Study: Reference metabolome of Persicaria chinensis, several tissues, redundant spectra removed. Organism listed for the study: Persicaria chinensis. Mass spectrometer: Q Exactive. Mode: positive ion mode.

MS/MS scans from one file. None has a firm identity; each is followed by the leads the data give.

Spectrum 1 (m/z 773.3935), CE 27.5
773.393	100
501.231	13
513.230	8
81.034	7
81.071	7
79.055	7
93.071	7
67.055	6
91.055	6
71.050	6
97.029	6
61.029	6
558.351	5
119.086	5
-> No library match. Formula: undetermined. Low-mass fragments fit 119.086 C9H11+, 97.029 C5H5O2+, 91.055 C7H7+. Often a marker: 91.055 (benzyl or tropylium); isomers are possible.

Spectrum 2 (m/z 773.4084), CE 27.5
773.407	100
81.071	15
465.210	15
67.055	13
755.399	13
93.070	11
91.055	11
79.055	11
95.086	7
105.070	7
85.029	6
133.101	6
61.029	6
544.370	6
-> Ion formula probably C40H62NaO13+. Confidence 0.57.
Assigned peaks: 773.407: C40H62NaO13+ (precursor); 755.399: C40H60NaO12+; 465.210: C22H34NaO9+; 133.101: C10H13+; 105.070: C8H9+; 95.086: C7H11+; 93.070: C7H9+; 91.055: C7H7+; 85.029: C4H5O2+; 81.071: C6H9+; 79.055: C6H7+; 67.055: C5H7+; 61.029: C2H5O2+
Ranked candidates for C40H62O13 [M+Na]+: C=C1CC2CCC(O)C=CC(O)C3OC4CCC(CC(=O)CC5C(CC6OC(CCC1O2)CC(C)C6=C)OC(CC(O)CO)C5OC)OC4C(O)C3O: 0.18; C=C1CC2CCC(=O)CC3OC4C(O)CC(CCC(O)CC(=O)CC5C(CC6OC(CCC1O2)CC(C)C6=C)OC(CC(O)CO)C5OC)OC4C3O: 0.06; none of these: 0.76

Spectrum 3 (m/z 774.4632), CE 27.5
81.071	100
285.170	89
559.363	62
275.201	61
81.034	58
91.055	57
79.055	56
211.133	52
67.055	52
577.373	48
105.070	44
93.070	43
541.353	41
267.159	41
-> C39H68NO14+; most likely C39H64O14 as [M+NH4]+. No structure assigned. Confidence 0.79.
Assigned peaks: 577.373: C33H53O8+; 285.170: C15H25O5+; 275.201: C18H27O2+; 267.159: C15H23O4+; 211.133: C12H19O3+; 105.070: C8H9+; 93.070: C7H9+; 91.055: C7H7+; 81.071: C6H9+; 81.034: C5H5O+; 79.055: C6H7+; 67.055: C5H7+

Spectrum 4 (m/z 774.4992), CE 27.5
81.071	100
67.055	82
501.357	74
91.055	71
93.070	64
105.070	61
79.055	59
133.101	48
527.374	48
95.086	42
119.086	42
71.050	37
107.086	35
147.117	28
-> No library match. Formula: undetermined. Low-mass fragments fit 147.117 C11H15+, 133.101 C10H13+, 119.086 C9H11+, 107.086 C8H11+, 105.070 C8H9+, 95.086 C7H11+, 93.070 C7H9+, 91.055 C7H7+. Often a marker: 91.055 (benzyl or tropylium); isomers are possible.

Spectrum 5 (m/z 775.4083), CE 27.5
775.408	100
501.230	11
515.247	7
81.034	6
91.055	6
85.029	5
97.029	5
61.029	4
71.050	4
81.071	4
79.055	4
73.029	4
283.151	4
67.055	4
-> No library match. Formula: undetermined. Low-mass fragments fit 97.029 C5H5O2+.

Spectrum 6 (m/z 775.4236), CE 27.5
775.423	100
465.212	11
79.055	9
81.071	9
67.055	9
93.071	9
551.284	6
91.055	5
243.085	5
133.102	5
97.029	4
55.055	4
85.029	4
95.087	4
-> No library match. Formula: undetermined. Low-mass fragments fit 133.102 C10H13+, 97.029 C5H5O2+, 85.029 C4H5O2+.

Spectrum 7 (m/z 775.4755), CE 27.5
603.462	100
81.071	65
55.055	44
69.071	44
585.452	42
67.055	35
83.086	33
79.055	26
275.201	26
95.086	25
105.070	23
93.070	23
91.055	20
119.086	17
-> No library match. Formula: undetermined. Low-mass fragments fit 119.086 C9H11+, 105.070 C8H9+, 95.086 C7H11+, 93.070 C7H9+, 91.055 C7H7+. Often a marker: 91.055 (benzyl or tropylium); isomers are possible.

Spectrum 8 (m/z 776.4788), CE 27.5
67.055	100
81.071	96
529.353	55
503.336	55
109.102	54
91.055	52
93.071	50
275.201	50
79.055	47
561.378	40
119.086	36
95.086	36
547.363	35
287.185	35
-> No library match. Formula: undetermined. Low-mass fragments fit 119.086 C9H11+, 109.102 C8H13+, 95.086 C7H11+, 93.071 C7H9+, 91.055 C7H7+. Often a marker: 91.055 (benzyl or tropylium); isomers are possible.

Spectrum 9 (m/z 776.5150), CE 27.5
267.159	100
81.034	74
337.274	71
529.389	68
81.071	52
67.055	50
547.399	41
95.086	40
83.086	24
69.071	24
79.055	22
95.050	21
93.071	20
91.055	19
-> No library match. Formula: undetermined. Low-mass fragments fit 95.086 C7H11+, 91.055 C7H7+. Often a marker: 91.055 (benzyl or tropylium); isomers are possible.

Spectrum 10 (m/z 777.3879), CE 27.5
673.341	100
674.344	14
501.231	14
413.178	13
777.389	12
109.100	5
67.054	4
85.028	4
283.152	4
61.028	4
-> Ion formula probably C35H62NaO17+. Confidence 0.59.
Assigned peaks: 777.389: C35H62NaO17+ (precursor); 673.341: C31H54NaO14+; 501.231: C22H38NaO11+; 413.178: C18H30NaO9+; 67.054: C5H7+

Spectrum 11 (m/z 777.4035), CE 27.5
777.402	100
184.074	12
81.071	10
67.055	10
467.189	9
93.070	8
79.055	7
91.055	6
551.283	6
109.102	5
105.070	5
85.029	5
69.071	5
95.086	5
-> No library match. Formula: undetermined. Low-mass fragments fit 109.102 C8H13+, 105.070 C8H9+, 95.086 C7H11+, 93.070 C7H9+, 91.055 C7H7+. Often a marker: 91.055 (benzyl or tropylium); isomers are possible.

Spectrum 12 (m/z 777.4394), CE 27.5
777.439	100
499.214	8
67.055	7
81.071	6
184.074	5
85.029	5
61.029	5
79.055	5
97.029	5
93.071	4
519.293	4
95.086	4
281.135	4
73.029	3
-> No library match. Formula: undetermined. Low-mass fragments fit 97.029 C5H5O2+, 95.086 C7H11+.

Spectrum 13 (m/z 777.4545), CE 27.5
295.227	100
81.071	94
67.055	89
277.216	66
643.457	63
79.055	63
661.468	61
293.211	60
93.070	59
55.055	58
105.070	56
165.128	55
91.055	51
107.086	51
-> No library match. Formula: undetermined. Low-mass fragments fit 165.128 C11H17O+, 107.086 C8H11+, 105.070 C8H9+, 93.070 C7H9+, 91.055 C7H7+. Often a marker: 91.055 (benzyl or tropylium); isomers are possible.

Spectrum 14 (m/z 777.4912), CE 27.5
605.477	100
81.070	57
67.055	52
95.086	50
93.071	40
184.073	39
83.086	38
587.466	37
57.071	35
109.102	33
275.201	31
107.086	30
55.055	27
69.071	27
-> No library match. Formula: undetermined. Low-mass fragments fit 109.102 C8H13+, 107.086 C8H11+, 81.070 C6H9+.

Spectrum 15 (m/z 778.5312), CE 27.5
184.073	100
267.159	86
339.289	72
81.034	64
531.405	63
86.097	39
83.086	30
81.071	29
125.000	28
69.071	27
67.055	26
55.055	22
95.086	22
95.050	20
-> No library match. Formula: undetermined. Low-mass fragments fit 95.086 C7H11+.

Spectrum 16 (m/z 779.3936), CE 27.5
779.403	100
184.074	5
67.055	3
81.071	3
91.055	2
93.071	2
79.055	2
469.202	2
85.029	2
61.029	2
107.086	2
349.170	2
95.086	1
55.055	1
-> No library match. Formula: undetermined. Low-mass fragments fit 107.086 C8H11+, 91.055 C7H7+. Often a marker: 91.055 (benzyl or tropylium); isomers are possible.

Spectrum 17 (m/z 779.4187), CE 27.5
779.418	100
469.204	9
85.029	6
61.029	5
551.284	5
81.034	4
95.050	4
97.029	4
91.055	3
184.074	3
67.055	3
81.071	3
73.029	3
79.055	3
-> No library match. Formula: undetermined. Low-mass fragments fit 95.050 C6H7O+, 91.055 C7H7+. Often a marker: 91.055 (benzyl or tropylium); isomers are possible.

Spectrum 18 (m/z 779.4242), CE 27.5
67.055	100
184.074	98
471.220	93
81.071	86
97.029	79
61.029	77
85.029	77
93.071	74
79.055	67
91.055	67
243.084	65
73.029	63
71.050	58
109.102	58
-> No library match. Formula: undetermined. Low-mass fragments fit 109.102 C8H13+, 97.029 C5H5O2+, 91.055 C7H7+. Often a marker: 91.055 (benzyl or tropylium); isomers are possible.

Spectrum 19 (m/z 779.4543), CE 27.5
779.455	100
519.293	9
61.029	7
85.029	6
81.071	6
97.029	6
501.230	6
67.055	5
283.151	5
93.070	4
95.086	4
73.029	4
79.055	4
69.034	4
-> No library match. Formula: undetermined. Low-mass fragments fit 97.029 C5H5O2+, 95.086 C7H11+, 93.070 C7H9+.

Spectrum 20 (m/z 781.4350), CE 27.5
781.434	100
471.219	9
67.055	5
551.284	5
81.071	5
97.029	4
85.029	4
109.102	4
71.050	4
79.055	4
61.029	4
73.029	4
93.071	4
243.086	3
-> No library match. Formula: undetermined.

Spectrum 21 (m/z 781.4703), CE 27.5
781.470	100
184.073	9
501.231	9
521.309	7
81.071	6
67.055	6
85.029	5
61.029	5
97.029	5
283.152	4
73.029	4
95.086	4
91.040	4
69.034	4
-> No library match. Formula: undetermined. Low-mass fragments fit 97.029 C5H5O2+, 95.086 C7H11+, 91.040 C3H7O3+, 85.029 C4H5O2+.

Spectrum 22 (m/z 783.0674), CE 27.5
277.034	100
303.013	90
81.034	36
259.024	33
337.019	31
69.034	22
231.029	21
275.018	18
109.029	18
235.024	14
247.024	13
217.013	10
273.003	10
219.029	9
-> C34H23O22+; most likely C34H22O22 as [M+H]+. No structure assigned. Class: Tannins. Confidence 0.82.
Assigned peaks: 337.019: C14H9O10+; 277.034: C13H9O7+; 275.018: C13H7O7+; 259.024: C13H7O6+; 247.024: C12H7O6+; 235.024: C11H7O6+; 231.029: C12H7O5+; 219.029: C11H7O5+; 109.029: C6H5O2+; 81.034: C5H5O+; 69.034: C4H5O+

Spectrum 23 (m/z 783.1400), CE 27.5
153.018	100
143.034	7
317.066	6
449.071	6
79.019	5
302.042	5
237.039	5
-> Ion formula probably C36H31O20+. Confidence 0.51.
Assigned peaks: 449.071: C20H17O12+; 317.066: C16H13O7+; 237.039: C11H9O6+; 153.018: C7H5O4+; 143.034: C6H7O4+; 79.019: C5H3O+

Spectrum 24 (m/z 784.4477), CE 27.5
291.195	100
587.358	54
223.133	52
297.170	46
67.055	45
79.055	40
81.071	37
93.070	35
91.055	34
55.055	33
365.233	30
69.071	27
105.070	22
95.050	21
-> C40H66NO14+; most likely C40H62O14 as [M+NH4]+. No structure assigned. Confidence 0.78.
Assigned peaks: 587.358: C34H51O8+; 365.233: C21H33O5+; 297.170: C16H25O5+; 291.195: C18H27O3+; 223.133: C13H19O3+; 105.070: C8H9+; 95.050: C6H7O+; 93.070: C7H9+; 91.055: C7H7+; 81.071: C6H9+; 79.055: C6H7+; 69.071: C5H9+; 67.055: C5H7+; 55.055: C4H7+

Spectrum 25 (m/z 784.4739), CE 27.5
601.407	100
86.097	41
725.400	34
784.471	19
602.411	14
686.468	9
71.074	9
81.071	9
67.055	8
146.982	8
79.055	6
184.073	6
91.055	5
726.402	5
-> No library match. Formula: undetermined. Precursor loses C3H9N to 725.400. Low-mass fragments fit 91.055 C7H7+.

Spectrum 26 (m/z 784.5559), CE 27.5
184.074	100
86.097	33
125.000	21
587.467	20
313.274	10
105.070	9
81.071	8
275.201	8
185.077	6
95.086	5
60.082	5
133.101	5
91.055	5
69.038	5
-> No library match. Formula: undetermined. Low-mass fragments fit 105.070 C8H9+, 95.086 C7H11+.

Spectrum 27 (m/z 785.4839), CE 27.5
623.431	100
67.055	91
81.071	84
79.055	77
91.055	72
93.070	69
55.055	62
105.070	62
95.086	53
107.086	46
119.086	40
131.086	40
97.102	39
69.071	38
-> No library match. Formula: undetermined. Precursor loses C6H10O5 to 623.431. Low-mass fragments fit 131.086 C10H11+, 119.086 C9H11+, 107.086 C8H11+, 105.070 C8H9+, 97.102 C7H13+, 95.086 C7H11+, 93.070 C7H9+.

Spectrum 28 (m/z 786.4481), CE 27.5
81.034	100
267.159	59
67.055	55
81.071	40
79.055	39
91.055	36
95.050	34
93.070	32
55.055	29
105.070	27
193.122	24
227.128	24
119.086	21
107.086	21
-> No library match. Formula: undetermined. Low-mass fragments fit 119.086 C9H11+, 107.086 C8H11+, 105.070 C8H9+, 95.050 C6H7O+, 93.070 C7H9+, 91.055 C7H7+. Often a marker: 91.055 (benzyl or tropylium); isomers are possible.

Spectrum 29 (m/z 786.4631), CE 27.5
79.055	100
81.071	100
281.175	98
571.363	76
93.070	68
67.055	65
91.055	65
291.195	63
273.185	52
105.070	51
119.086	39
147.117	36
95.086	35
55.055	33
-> Ion formula probably C40H68NO14+. Confidence 0.76.
Assigned peaks: 291.195: C18H27O3+; 281.175: C16H25O4+; 273.185: C18H25O2+; 147.117: C11H15+; 119.086: C9H11+; 105.070: C8H9+; 95.086: C7H11+; 93.070: C7H9+; 91.055: C7H7+; 81.071: C6H9+; 79.055: C6H7+; 67.055: C5H7+; 55.055: C4H7+
